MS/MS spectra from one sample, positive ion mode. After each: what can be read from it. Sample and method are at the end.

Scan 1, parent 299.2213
- 89.0611 (13),
- 95.0839 (16),
- 99.0800 (18) C6H11O+,
- 105.0337 (15) C7H5O+,
- 109.0990 (12),
- 125.0962 (12) C8H13O+,
- 140.1059 (12),
- 151.1078 (12),
- 163.0753 (68) C10H11O2+,
- 164.0796 (17),
- 177.0924 (16),
- 263.2010 (35) C17H27O2+ (loss of 2 H2O),
- 281.2097 (100) C17H29O3+ (loss of H2O),
- 282.2142 (29)
Identity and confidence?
Tentative composition C17H31O4+. Estimated probability 0.80. RT 5.4 min.

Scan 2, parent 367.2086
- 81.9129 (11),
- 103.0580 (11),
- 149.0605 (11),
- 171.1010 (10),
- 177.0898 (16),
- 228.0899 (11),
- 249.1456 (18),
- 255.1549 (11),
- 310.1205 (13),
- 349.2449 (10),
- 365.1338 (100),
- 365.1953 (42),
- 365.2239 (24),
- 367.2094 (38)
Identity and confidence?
Tentative composition C18H32NaO6+. Another ion of the same compound would help confirm this. RT 5.5 min.

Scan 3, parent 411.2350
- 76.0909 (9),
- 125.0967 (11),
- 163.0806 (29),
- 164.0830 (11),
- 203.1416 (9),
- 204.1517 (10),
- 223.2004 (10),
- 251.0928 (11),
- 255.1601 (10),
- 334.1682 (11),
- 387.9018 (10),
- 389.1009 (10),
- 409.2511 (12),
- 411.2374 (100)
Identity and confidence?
Tentative composition C20H36NaO7+. Another ion of the same compound would help confirm this. RT 5.7 min.

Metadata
Sample origin: Homo sapiens
MS platform: maXis (Bruker Daltonics maXis series)
Preparation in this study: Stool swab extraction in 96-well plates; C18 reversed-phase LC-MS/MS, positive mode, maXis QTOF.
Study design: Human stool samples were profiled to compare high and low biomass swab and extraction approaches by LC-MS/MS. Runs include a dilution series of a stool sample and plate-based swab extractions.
Material: human stool
Study: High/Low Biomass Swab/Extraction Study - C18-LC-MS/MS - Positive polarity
